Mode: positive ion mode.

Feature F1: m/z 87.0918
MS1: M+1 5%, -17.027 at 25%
59.0606 42 C2H7N2+ (C2H4 lost)
70.0653 441 C4H8N+ (NH3 lost)
87.0918 999 precursor
-> Tentatively Piperazine, C1CNCCN1 (C4H10N2, [M+H]+). Elutes at 135 s. Energy setting: 57.
Possible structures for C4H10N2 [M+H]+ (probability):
- Piperazine, C1CNCCN1 (0.69)
- pyrrolidin-3-amine, NC1CCNC1 (0.04)
- other (0.27)

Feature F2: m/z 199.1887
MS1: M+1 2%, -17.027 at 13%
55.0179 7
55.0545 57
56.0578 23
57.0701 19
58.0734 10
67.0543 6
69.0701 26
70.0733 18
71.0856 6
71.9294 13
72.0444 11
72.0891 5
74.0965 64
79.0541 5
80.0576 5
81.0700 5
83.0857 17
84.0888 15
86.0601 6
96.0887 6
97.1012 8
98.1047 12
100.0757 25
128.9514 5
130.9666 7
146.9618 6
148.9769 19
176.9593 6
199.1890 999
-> Tentatively Azacyclotridecan-2-one, O=C1CCCCCCCCCCCN1 (C12H23NO, [M+H]+). The selected precursor is its M+1 isotope peak. Elutes at 83 s. Energy setting: 57.

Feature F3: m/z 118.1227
50.0154 67
51.0234 229
53.0389 708 C4H5+ (C2H11NO lost)
55.0181 45
55.0545 126 C4H7+ (C2H9NO lost)
58.0654 89 C3H8N+ (C3H8O lost)
59.0494 446 C3H7O+ (C3H9N lost)
60.0810 227 C3H10N+ (C3H6O lost)
72.0809 449 C4H10N+ (C2H6O lost)
77.0387 215
81.0333 73
86.0965 30
95.0493 999
105.0447 388
118.1227 727 precursor
-> Composition C6H16NO+; not identified further. The spectrum may be mixed. Elutes at 189 s. Energy setting: 57.
Possible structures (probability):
- 2-methylcholine, CC(O)C[N+](C)(C)C as [M]+ (0.30)
- 3-(trimethylazaniumyl)propan-1-olate, C[N+](C)(C)CCC[O-] as [M+H]+ (0.03)
- other (0.67)

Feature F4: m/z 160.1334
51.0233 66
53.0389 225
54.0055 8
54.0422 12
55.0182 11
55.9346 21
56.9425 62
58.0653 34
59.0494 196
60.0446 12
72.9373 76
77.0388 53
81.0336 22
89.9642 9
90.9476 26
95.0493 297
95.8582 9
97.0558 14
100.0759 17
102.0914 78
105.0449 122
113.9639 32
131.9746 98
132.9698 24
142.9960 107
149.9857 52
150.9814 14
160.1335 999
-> Best ion formula, uncertain: C8H18NO2+. The spectrum may be mixed. Elutes at 193 s. Energy setting: 57.

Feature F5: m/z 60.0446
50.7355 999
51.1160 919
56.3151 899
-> Best ion formula, uncertain: C2H6NO+. May be an in-source fragment. Much of the strong signal is not assigned to this ion. Elutes at 180 s. Energy setting: 57.

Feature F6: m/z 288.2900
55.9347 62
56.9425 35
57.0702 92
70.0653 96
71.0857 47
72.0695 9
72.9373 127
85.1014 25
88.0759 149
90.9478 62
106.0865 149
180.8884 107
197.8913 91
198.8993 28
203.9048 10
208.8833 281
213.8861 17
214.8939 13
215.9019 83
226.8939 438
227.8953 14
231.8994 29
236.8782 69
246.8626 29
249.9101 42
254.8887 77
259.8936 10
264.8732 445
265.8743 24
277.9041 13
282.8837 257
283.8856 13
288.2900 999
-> Composition C17H38NO2+; not identified further. Much of the strong signal is not assigned to this ion. The spectrum may be mixed. Elutes at 140 s. Energy setting: 57.

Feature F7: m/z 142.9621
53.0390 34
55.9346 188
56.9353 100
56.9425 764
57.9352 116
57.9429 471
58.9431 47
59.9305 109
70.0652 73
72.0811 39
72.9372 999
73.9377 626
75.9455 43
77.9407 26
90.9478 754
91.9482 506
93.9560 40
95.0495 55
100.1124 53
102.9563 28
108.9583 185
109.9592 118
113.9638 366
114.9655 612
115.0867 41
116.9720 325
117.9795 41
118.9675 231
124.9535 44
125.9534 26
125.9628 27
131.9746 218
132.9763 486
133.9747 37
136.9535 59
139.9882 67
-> Likely inorganic or metal-containing ion. The spectrum may be mixed. Elutes at 85 s. Energy setting: 57.

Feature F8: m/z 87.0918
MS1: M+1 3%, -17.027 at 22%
59.0605 34 C2H7N2+ (C2H4 lost)
70.0653 426 C4H8N+ (NH3 lost)
87.0918 999 precursor
-> Tentatively Piperazine, C1CNCCN1 (C4H10N2, [M+H]+). Elutes at 193 s. Energy setting: 57.
Possible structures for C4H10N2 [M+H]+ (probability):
- Piperazine, C1CNCCN1 (0.69)
- pyrrolidin-3-amine, NC1CCNC1 (0.04)
- other (0.27)

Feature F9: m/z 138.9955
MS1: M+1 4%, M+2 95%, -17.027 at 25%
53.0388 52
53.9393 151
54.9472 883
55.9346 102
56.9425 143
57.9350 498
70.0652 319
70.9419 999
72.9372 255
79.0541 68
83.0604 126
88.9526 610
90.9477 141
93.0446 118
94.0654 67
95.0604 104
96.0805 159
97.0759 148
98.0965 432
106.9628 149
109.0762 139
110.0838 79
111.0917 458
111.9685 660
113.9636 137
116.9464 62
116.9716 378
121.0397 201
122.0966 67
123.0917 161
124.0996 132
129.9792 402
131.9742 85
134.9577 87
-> Likely inorganic or metal-containing ion. Elutes at 136 s. Energy setting: 57.

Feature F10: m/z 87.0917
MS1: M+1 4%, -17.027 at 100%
59.0606 46 C2H7N2+ (C2H4 lost)
70.0653 433 C4H8N+ (NH3 lost)
87.0918 999 precursor
-> C4H11N2+; most likely C4H10N2 as [M+H]+. No structure assigned. Elutes at 113 s. Energy setting: 57.
Possible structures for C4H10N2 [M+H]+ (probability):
- Piperazine, C1CNCCN1 (0.35)
- pyrrolidin-3-amine, NC1CCNC1 (0.20)
- other (0.45)

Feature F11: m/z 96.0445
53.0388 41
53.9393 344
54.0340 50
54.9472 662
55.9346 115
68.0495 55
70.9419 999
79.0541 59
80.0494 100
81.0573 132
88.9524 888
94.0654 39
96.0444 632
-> Composition C5H6NO+; not identified further. May be an in-source fragment. Much of the strong signal is not assigned to this ion. The spectrum may be mixed. Elutes at 109 s. Energy setting: 57.

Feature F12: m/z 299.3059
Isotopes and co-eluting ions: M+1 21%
51.9401 22
55.9347 58
57.0701 157 C4H9+
58.0654 53 C3H8N+
67.0543 30
69.0699 31
71.0856 84 C5H11+
72.0810 99 C4H10N+
81.0700 38 C6H9+
85.1013 54 C6H13+
95.0855 54 C7H11+
109.1013 24
197.8910 23
211.2058 20
213.8862 22
215.9016 23
253.8809 23
268.2637 812 C17H34NO+ (CH5N lost)
276.8973 43
282.2796 102 C18H36NO+ (NH3 lost)
299.3058 999 precursor
-> Tentatively N-[3-(methylamino)propyl]tetradecanamide, CCCCCCCCCCCCCC(=O)NCCCNC or a related isomer (C18H38N2O, [M+H]+). Elutes at 170 s. Energy setting: 57.
Possible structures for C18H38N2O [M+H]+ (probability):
- N-[3-(methylamino)propyl]tetradecanamide, CCCCCCCCCCCCCC(=O)NCCCNC (0.63)
- other (0.37)

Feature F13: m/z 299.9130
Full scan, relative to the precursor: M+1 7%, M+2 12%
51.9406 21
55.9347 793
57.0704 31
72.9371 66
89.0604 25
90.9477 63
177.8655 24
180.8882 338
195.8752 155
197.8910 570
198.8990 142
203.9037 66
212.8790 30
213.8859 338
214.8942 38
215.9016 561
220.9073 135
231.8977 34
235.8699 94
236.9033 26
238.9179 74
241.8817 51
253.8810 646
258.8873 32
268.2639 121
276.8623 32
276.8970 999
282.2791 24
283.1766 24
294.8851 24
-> Likely inorganic or metal-containing ion. Elutes at 125 s. Energy setting: 57.

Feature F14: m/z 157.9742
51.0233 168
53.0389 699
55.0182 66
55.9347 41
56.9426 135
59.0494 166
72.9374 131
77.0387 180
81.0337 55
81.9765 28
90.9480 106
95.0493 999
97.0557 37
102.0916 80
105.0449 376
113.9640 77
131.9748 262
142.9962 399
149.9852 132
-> No annotation. The spectrum may be mixed. Elutes at 200 s. Energy setting: 57.

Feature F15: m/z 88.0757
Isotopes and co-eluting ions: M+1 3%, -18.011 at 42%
58.9996 18
60.0446 520 C2H6NO+ (C2H4 lost)
70.0652 102 C4H8N+ (H2O lost)
70.9418 29
71.0687 36
72.9980 31
83.9756 19
86.0066 23
88.0758 999 precursor
-> C4H10NO+; most likely C4H9NO as [M+H]+. No structure assigned. Elutes at 145 s. Energy setting: 57.
Possible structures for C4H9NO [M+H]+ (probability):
- N-ethylacetamide, CCNC(C)=O (0.45)
- Butyramide, CCCC(N)=O (0.08)
- other (0.47)

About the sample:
Source given for the study: Eggerthella lenta
Acquired on: Thermo Q Exactive HF hybrid Orbitrap
Sample: time: 56; arg group: R; strain: 2243
Project: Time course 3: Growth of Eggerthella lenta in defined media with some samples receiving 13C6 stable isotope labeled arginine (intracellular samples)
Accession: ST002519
